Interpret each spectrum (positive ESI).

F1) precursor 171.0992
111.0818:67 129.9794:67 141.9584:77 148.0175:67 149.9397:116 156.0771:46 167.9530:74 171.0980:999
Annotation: The ion is C7H16NaO3+. This ion alone may not settle the call. It comes off at 1.6 min.

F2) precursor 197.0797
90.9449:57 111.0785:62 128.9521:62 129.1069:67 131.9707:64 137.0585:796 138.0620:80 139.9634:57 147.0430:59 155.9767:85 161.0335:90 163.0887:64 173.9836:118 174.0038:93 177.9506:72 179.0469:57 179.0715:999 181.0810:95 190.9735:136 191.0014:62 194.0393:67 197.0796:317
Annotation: The ion is C10H13O4+. This scan alone may not settle the call. It comes off at 2.0 min.

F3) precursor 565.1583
171.1032:141 213.9756:106 267.0664:196[C16H11O4+] 283.0599:588[C16H11O5+] 284.0617:168 304.8829:90 309.0695:208 313.0706:999[C17H13O6+] 314.0746:192 323.0253:98[C10H11O12+] 323.1097:172[C16H19O7+] 337.0709:168[C19H13O6+] 338.0652:102 350.0742:90 367.0757:266 379.0660:98[C17H15O10+] 379.0860:110[C14H19O12+] 397.0850:157 415.1077:337[C14H23O14+] 433.1152:819[C21H21O10+] 434.1161:345 565.1635:196
Annotation: Tentatively O=c1cc(-c2ccc(O)cc2)oc2c(C3OC(CO)C(O)C(O)C3OC3OC(CO)C(O)C3O)c(O)cc(O)c12 or a related isomer (C26H28O14, [M+H]+). It comes off at 2.2 min.
Chance of each structure for C26H28O14 [M+H]+: Isovitexin 2''-O-arabinoside, O=c1cc(-c2ccc(O)cc2)oc2cc(O)c(C3OC(CO)C(O)C(O)C3OC3OCC(O)C(O)C3O)c(O)c12, p=0.10 | O=c1cc(-c2ccc(O)cc2)oc2c(C3OC(CO)C(O)C(O)C3OC3OCC(O)C(O)C3O)c(O)cc(O)c12, p=0.06 | O=c1cc(-c2ccc(O)cc2)oc2c(C3OC(CO)C(O)C(O)C3OC3OC(CO)C(O)C3O)c(O)cc(O)c12, p=0.04 | other, p=0.80

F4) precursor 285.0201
90.9811:29 92.0466:57 98.9835:31 108.0456:138 137.0927:43 156.0102:999[C6H6NO2S+ from *S(=O)(=O)c1ccc(N)cc1] 157.0155:123 165.0214:39 177.0445:31 182.9958:45 193.9580:47 201.0103:34 236.9440:36 238.8851:32 241.0840:41 244.0431:49 248.2348:38 263.0496:34 271.9611:29 280.8778:38 283.1418:35 285.0187:597[C10H10ClN4O2S+ (precursor)]
Annotation: [M+H]+ of C10H9ClN4O2S, probably Sulfachloropyridazine, Nc1ccc(S(=O)(=O)Nc2ccc(Cl)nn2)cc1. Class: Benzene and substituted derivatives. It comes off at 2.3 min.
Chance of each structure for C10H9ClN4O2S [M+H]+: Sulfachloropyridazine, Nc1ccc(S(=O)(=O)Nc2ccc(Cl)nn2)cc1, p=0.72 | Sulfaclozine, Nc1ccc(S(=O)(=O)Nc2cncc(Cl)n2)cc1, p=0.09 | other, p=0.19

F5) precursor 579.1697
111.0460:41 129.0567:70 137.0625:46 147.0442:31 148.0671:36 226.8535:29 268.1369:32 271.0611:936[C15H11O5+] 272.0618:309 390.9009:29 395.0357:32 433.0537:48 433.1124:999[C21H21O10+] 434.1172:141 435.1316:43 452.0811:31 466.1789:45 468.4324:38 533.1039:39 548.4902:34 558.1727:29 579.1722:411[C27H31O14+ (precursor)]
Annotation: Tentatively Isorhoifolin, CC1OC(OCC2OC(Oc3cc(O)c4c(=O)cc(-c5ccc(O)cc5)oc4c3)C(O)C(O)C2O)C(O)C(O)C1O or a related isomer (C27H30O14, [M+H]+). It comes off at 2.7 min.
Chance of each structure for C27H30O14 [M+H]+: Isorhoifolin, CC1OC(OCC2OC(Oc3cc(O)c4c(=O)cc(-c5ccc(O)cc5)oc4c3)C(O)C(O)C2O)C(O)C(O)C1O, p=0.65 | other, p=0.35

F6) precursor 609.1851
209.0820:58[C11H13O4+] 218.9500:87 229.0384:101 258.0536:148 286.0386:213 301.0709:999[C16H13O6+] 302.0204:87 302.0725:155 304.3434:87 329.9086:72 370.3557:101 415.7930:54 463.1274:198 464.1226:151 484.6732:76 519.8318:69 609.1908:123
Annotation: Best ion formula, uncertain: C28H33O15+. It comes off at 2.8 min.

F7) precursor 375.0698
119.0417:77 147.0445:251[C9H7O2+] 148.0469:106 168.9560:77 169.0238:106 183.0302:80 229.0321:999 237.0195:65 257.0263:62 289.0596:68 293.9622:95 305.9373:68 337.2137:38 338.9688:68 375.0673:299[C16H16NaO9+ (precursor)]
Annotation: Best ion formula, uncertain: C16H16NaO9+. This scan alone may not settle the call. It comes off at 2.9 min.
Chance of each structure for C16H16O9 [M+Na]+: COC(=O)CC(C(=O)O)C(OC(=O)C=Cc1ccc(O)cc1)C(=O)O, p=0.21 | other, p=0.79

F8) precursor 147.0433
83.0099:25 91.0532:103[C7H7+ loss of C2O2] 118.0673:17 119.0485:153[C8H7O+ loss of CO] 121.9632:45 123.0404:24 147.0436:999[C9H7O2+ (precursor)]
Annotation: Best ion formula, uncertain: C9H7O2+. Possibly formed in the source. It comes off at 3.0 min.

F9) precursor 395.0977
147.0045:143 147.0435:999[C9H7O2+] 148.0416:133 189.0145:100 286.9733:67 291.0789:157 291.1543:52 337.0939:90 376.0032:105 395.0981:109[C18H19O10+ (precursor)]
Annotation: C18H19O10+; most likely C18H20O11 as [M+H-H2O]+. No structure assigned. This scan alone may not settle the call. It comes off at 3.0 min.

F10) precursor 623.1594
84.9787:79 97.0292:47[C5H5O2+] 99.0457:50 103.0374:72[C4H7O3+] 109.0328:81 117.0544:52[C5H9O3+] 127.0396:113[C6H7O3+] 161.9608:59 183.9486:59 201.9063:56 226.9727:47 228.0421:54 245.9314:59 274.0504:52 285.0426:124[C8H13O11+] 311.1253:50[C19H19O4+] 317.0656:999[C16H13O7+] 318.0637:122 476.0278:63 497.1046:70[C25H21O11+] 540.0257:70 552.8092:72
Annotation: C28H31O16+; most likely C28H30O16 as [M+H]+. No structure assigned. Class: Flavonoids. It comes off at 3.0 min.

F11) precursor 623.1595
80.9475:28 85.0276:28 103.0348:52 127.0394:73[C6H7O3+] 145.0430:29 147.0446:43[C9H7O2+] 161.0659:28 187.0676:34 217.0443:49 240.0274:40 246.9281:43 285.0395:57[C15H9O6+] 286.0251:29 289.0961:33 302.0401:68 317.0670:999[C16H13O7+] 318.0668:118 331.9529:33 477.9816:43 487.9290:33 539.3481:41 623.1511:76
Annotation: C28H31O16+; most likely C28H30O16 as [M+H]+. No structure assigned. It comes off at 3.0 min.

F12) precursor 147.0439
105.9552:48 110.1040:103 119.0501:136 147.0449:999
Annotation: Best ion formula, uncertain: C9H7O2+. Possibly formed in the source. It comes off at 3.0 min.

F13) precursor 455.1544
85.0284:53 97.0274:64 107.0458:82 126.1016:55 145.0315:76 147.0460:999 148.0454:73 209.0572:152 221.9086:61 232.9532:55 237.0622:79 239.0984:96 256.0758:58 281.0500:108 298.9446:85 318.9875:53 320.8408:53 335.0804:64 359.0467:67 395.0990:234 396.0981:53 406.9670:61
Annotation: Best ion formula, uncertain: C21H27O11+. Much of the strong signal is not assigned to this ion. It comes off at 3.1 min.

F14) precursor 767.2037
97.0281:93[C5H5O2+] 98.0291:89 101.0563:86 103.0395:130[C4H7O3+] 127.0391:362[C6H7O3+] 127.8362:78 145.0501:298[C6H9O4+] 188.0618:112 203.0622:145 271.0963:142[C16H15O4+] 289.0911:97[C12H17O8+] 317.0658:999[C16H13O7+] 318.0620:123 349.1142:82[C14H21O10+] 396.1089:86 433.1287:145[C25H21O7+] 501.4813:86 502.8588:101 506.6158:101 564.9521:116 622.4674:82 629.0714:82
Annotation: Best ion formula, uncertain: C34H39O20+. It comes off at 3.3 min.

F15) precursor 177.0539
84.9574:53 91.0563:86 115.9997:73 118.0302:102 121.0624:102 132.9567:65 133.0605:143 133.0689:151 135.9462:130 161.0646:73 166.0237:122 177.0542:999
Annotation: Best ion formula, uncertain: C10H9O3+. It comes off at 3.4 min.

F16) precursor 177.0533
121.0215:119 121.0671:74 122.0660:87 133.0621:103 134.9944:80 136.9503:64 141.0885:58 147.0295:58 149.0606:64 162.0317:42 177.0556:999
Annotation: The ion is C10H9O3+. This scan alone may not settle the call. It comes off at 3.4 min.

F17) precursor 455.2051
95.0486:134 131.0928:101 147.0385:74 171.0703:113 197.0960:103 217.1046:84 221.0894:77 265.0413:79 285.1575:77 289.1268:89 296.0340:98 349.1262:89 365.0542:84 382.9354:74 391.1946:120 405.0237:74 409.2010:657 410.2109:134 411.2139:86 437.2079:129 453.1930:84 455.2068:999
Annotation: Best ion formula, uncertain: C26H31O7+. It comes off at 3.8 min.

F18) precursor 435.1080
143.0384:77 186.9029:72 201.2302:53 229.0466:999[C11H10NaO4+] 247.0585:355 248.0406:110 270.0758:77 293.1696:86 294.9219:53 318.8769:106 348.8727:120 431.1852:154
Annotation: Best ion formula, uncertain: C22H20NaO8+. This scan alone may not settle the call. It comes off at 4.2 min.

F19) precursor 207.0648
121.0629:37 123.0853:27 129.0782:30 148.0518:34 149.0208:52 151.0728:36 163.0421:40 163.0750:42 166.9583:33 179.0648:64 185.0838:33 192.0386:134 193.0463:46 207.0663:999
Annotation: C11H11O4+; most likely C11H10O4 as [M+H]+. No structure assigned. It comes off at 4.2 min.

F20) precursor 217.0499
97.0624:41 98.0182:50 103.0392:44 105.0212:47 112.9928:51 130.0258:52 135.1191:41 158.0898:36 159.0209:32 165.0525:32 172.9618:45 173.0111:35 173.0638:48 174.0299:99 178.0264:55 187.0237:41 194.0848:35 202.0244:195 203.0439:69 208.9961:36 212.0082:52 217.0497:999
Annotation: Best ion formula, uncertain: C12H9O4+. It comes off at 4.3 min.

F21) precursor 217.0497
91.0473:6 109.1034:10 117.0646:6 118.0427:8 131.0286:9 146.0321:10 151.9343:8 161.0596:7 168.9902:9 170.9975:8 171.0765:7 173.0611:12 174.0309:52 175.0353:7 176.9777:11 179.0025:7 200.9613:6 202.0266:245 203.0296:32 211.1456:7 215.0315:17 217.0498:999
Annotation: Tentatively Isobergaptene, COc1cc2occc2c2oc(=O)ccc12 or a related isomer (C12H8O4, [M+H]+). This scan alone may not settle the call. It comes off at 4.3 min.
Chance of each structure for C12H8O4 [M+H]+: Bergapten, COc1c2ccoc2cc2oc(=O)ccc12, p=0.30 | 2-methoxyfuro[3,2-g]chromen-5-one, COc1cc2cc3c(=O)ccoc3cc2o1, p=0.05 | 4-methoxyfuro[2,3-f]chromen-7-one, COc1cc2oc(=O)ccc2c2occc12, p=0.04 | Isobergaptene, COc1cc2occc2c2oc(=O)ccc12, p=0.03 | 2-methoxyfuro[3,2-g]chromen-7-one, COc1cc2cc3ccc(=O)oc3cc2o1, p=0.03 | other, p=0.55

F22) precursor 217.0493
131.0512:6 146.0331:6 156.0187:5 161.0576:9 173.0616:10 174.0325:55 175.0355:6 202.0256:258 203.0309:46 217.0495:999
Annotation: Tentatively Isobergaptene, COc1cc2occc2c2oc(=O)ccc12 or a related isomer (C12H8O4, [M+H]+). This scan alone may not settle the call. It comes off at 4.4 min.
Chance of each structure for C12H8O4 [M+H]+: Bergapten, COc1c2ccoc2cc2oc(=O)ccc12, p=0.30 | 2-methoxyfuro[3,2-g]chromen-5-one, COc1cc2cc3c(=O)ccoc3cc2o1, p=0.05 | 4-methoxyfuro[2,3-f]chromen-7-one, COc1cc2oc(=O)ccc2c2occc12, p=0.04 | Isobergaptene, COc1cc2occc2c2oc(=O)ccc12, p=0.03 | 2-methoxyfuro[3,2-g]chromen-7-one, COc1cc2cc3ccc(=O)oc3cc2o1, p=0.03 | other, p=0.55

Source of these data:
Species: Citrus medica
Mass spectrometer: maXis 4G
Preparation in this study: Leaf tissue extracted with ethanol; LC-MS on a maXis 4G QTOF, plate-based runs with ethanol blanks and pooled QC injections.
Run details: extract: ethanol; material: leaf; strain: Citron
Dataset: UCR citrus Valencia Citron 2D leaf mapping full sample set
